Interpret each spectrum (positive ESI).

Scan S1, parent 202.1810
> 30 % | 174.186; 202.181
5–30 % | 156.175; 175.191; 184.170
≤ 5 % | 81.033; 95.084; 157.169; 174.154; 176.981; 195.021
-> Composition C11H24NO2+; not identified further. This scan alone may not settle the call. Elutes at 3.5 min.

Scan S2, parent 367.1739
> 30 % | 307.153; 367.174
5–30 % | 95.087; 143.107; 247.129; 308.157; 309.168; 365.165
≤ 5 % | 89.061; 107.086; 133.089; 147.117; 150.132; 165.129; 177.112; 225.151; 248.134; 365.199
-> Ion formula probably C17H28NaO7+. This scan alone may not settle the call. Elutes at 3.5 min.
Peaks: m/z 89.061 C4H9O2+ | m/z 107.086 C8H11+ | m/z 143.107 C8H15O2+ | m/z 147.117 C11H15+ | m/z 177.112 C8H17O4+ | m/z 247.129 C13H20NaO3+ | m/z 307.153 C15H24NaO5+ | m/z 367.174 C17H28NaO7+ precursor

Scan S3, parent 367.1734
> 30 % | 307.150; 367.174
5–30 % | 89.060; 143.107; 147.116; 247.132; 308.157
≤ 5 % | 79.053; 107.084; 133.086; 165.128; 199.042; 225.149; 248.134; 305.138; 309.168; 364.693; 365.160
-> Ion formula probably C17H28NaO7+. This scan alone may not settle the call. Elutes at 3.5 min.
Peaks: m/z 89.060 C4H9O2+ | m/z 143.107 C8H15O2+ | m/z 147.116 C11H15+ | m/z 165.128 C11H17O+ | m/z 225.149 C13H21O3+ | m/z 307.150 C15H24NaO5+ | m/z 367.174 C17H28NaO7+ precursor

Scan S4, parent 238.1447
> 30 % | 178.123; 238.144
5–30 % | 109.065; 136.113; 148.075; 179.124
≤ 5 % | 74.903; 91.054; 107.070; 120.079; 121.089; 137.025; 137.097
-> Ion C13H20NO3+, likely [M+H]+ of C13H19NO3; structure open. Elutes at 3.5 min.
Peaks: m/z 109.065 C7H9O+ | m/z 136.113 C9H14N+ | m/z 148.075 C9H10NO+ | m/z 178.123 C11H16NO+ | m/z 238.144 C13H20NO3+ precursor

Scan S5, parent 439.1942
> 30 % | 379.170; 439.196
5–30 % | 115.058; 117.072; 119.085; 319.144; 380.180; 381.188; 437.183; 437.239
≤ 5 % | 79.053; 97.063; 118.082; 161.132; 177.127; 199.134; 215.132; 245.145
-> Ion formula probably C20H32NaO9+. Elutes at 3.5 min.
Peaks: m/z 79.053 C6H7+ | m/z 97.063 C4H10NaO+ | m/z 119.085 C9H11+ | m/z 161.132 C12H17+ | m/z 177.127 C12H17O+ | m/z 199.134 C11H19O3+ | m/z 379.170 C18H28NaO7+ | m/z 380.180 C18H29NaO7+• | m/z 381.188 C18H30NaO7+ | m/z 439.196 C20H32NaO9+ precursor

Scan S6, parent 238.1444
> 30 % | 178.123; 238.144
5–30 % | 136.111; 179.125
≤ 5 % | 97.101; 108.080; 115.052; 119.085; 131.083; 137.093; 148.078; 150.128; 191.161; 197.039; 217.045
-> Ion C13H20NO3+, likely [M+H]+ of C13H19NO3; structure open. This scan alone may not settle the call. Elutes at 3.5 min.
Peaks: m/z 108.080 C7H10N+ | m/z 119.085 C9H11+ | m/z 178.123 C11H16NO+ | m/z 238.144 C13H20NO3+ precursor

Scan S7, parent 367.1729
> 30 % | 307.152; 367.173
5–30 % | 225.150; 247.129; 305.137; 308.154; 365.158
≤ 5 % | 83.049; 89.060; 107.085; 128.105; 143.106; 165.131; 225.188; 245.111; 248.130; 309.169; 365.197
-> Ion formula probably C17H28NaO7+. Elutes at 3.5 min.
Peaks: m/z 83.049 C5H7O+ | m/z 89.060 C4H9O2+ | m/z 107.085 C8H11+ | m/z 247.129 C13H20NaO3+ | m/z 307.152 C15H24NaO5+ | m/z 367.173 C17H28NaO7+ precursor

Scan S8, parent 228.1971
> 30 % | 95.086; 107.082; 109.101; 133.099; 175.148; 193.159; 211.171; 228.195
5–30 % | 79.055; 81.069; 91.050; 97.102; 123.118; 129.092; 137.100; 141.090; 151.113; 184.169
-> Tentatively 1-(heptan-2-ylamino)cyclopentane-1-carboxylic acid, CCCCCC(C)NC1(C(=O)O)CCCC1 (C13H25NO2, [M+H]+). Likely class: Carboxylic acids and derivatives. Elutes at 3.5 min.
Peaks: m/z 79.055 C6H7+ | m/z 81.069 C6H9+ | m/z 95.086 C7H11+ | m/z 97.102 C7H13+ | m/z 109.101 C8H13+ | m/z 129.092 C7H13O2+ | m/z 141.090 C8H13O2+ | m/z 175.148 C13H19+ | m/z 184.169 C11H22NO+ | m/z 193.159 C13H21O+ | m/z 228.195 C13H26NO2+ precursor
Chance of each structure for C13H25NO2 [M+H]+: 1-(heptan-2-ylamino)cyclopentane-1-carboxylic acid, CCCCCC(C)NC1(C(=O)O)CCCC1, p=0.63 | something else, p=0.37

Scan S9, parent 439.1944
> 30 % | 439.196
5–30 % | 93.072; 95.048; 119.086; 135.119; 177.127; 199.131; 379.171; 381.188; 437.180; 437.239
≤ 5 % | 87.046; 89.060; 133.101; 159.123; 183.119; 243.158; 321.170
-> Composition C20H32NaO9+; not identified further. This scan alone may not settle the call. Elutes at 3.5 min.

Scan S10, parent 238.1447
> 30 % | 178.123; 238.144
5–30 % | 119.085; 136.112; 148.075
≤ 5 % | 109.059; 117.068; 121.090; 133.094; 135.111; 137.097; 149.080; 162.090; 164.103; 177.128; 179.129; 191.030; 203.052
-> Ion C13H20NO3+, likely [M+H]+ of C13H19NO3; structure open. This scan alone may not settle the call. Elutes at 3.5 min.
Peaks: m/z 119.085 C9H11+ | m/z 136.112 C9H14N+ | m/z 137.097 C9H13O+ | m/z 177.128 C12H17O+ | m/z 178.123 C11H16NO+ | m/z 238.144 C13H20NO3+ precursor

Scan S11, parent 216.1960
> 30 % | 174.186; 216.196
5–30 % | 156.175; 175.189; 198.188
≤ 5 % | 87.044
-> Ion C12H26NO2+, likely [M+H]+ of C12H25NO2; structure open. This scan alone may not settle the call. Elutes at 3.5 min.
Peaks: m/z 87.044 C4H7O2+ | m/z 156.175 C10H22N+ | m/z 174.186 C10H24NO+ | m/z 216.196 C12H26NO2+ precursor

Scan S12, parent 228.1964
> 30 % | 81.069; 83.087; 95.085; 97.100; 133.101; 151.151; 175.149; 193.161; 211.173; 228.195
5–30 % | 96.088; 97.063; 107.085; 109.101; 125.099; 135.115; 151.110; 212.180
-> Composition C13H26NO2+; not identified further. Elutes at 3.5 min.

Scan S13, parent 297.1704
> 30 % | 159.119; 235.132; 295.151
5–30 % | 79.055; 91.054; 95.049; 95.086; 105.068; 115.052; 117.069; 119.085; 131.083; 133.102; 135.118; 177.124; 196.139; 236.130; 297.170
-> Ion formula probably C16H25O5+. This scan alone may not settle the call. Elutes at 3.5 min.

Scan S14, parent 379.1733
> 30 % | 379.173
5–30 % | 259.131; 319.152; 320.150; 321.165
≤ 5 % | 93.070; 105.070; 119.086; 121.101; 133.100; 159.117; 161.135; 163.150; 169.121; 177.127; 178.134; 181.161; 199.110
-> Ion formula probably C18H28NaO7+. Elutes at 3.5 min.
Peaks: m/z 93.070 C7H9+ | m/z 105.070 C8H9+ | m/z 119.086 C9H11+ | m/z 121.101 C9H13+ | m/z 159.117 C12H15+ | m/z 177.127 C12H17O+ | m/z 199.110 C12H16NaO+ | m/z 259.131 C14H20NaO3+ | m/z 319.152 C16H24NaO5+ | m/z 379.173 C18H28NaO7+ precursor

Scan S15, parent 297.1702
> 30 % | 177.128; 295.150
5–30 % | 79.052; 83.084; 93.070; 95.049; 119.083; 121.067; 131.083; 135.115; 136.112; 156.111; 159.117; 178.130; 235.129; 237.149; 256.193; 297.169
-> Ion formula probably C16H25O5+. Elutes at 3.6 min.

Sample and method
Instrument: maXis
Run type: blank
Method: RP C18 LC-MS/MS positive, maXis qTOF
Dataset: AMG 500 antibiotics 09222016
Tags: Fecal, American Gut, antibiotic
